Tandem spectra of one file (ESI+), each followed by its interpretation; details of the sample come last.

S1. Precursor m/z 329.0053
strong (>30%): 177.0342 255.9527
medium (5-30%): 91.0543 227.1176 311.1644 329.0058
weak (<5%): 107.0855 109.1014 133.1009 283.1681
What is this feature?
Small ions: 91.0543 C7H7+. Formula candidates: C13H15BrClN2O+ (score 0.87, explains 76%). If right, neutral C13H14BrClN2O, [M+H]+. Retention time: 8.6 min.

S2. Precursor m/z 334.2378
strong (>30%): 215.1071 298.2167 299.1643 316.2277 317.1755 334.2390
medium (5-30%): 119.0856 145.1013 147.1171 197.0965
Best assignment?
Losses from the precursor: H2O to 316.2277, 2 H2O to 298.2167. Likely formula C20H31NO3 ([M+H]+, ion C20H32NO3+). (p = 0.82). Retention time: 7.9 min.

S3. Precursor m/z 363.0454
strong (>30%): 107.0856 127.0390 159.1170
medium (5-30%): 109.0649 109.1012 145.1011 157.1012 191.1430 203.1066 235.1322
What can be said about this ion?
Small ions: 157.1012 C12H13+, 127.0390 C6H7O3+, 109.1012 C8H13+, 109.0649 C7H9O+, 107.0856 C8H11+. Retention time: 8.3 min.

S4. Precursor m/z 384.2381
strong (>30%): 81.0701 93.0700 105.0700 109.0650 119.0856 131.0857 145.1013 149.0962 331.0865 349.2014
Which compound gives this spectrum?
Losses from the precursor: H2O + NH3 to 349.2014. Likely formula C20H30O6 ([M+NH4]+, ion C20H34NO6+). (p = 0.83). Retention time: 8.4 min.
Candidates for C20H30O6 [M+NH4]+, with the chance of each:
  CC1CCC2(C)C(CC(O)C(O)C23CO3)C1(C)CCC1=CC(=O)OC1O 0.18
  CC1CCC2(C)C(CC(O)C(O)C23CO3)C1(C)CCC1=CC(O)OC1=O 0.04
  not listed 0.78

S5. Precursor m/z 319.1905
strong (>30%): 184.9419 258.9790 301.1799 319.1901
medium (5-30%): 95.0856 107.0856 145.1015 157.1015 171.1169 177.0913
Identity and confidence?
Losses from the precursor: H2O to 301.1799. The ion is C19H27O4+. (p = 0.98). Retention time: 8.9 min.

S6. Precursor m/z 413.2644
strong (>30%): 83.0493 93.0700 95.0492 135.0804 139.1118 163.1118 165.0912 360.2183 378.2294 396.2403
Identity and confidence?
Likely formula C21H33NO6 ([M+NH4]+, ion C21H37N2O6+). (p = 0.87). Retention time: 8.1 min.

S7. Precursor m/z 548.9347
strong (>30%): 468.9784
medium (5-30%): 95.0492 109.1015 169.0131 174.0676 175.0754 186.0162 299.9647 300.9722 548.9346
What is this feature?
Losses from the precursor: SO3 to 468.9784. Small ions: 109.1015 C8H13+, 95.0492 C6H7O+. Retention time: 8.1 min.

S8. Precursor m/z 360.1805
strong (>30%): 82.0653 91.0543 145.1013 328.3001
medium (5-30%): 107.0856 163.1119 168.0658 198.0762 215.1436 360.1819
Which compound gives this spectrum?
Likely formula C20H25NO5 ([M+H]+, ion C20H26NO5+). (p = 0.82). Retention time: 8.9 min.

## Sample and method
Source given for the study: Ocean Environmental Samples
Instrument: Q Exactive
Method: Q Exactive LC-MS
Dataset: 220420 PlumesBlooms EnvMetabOrbi
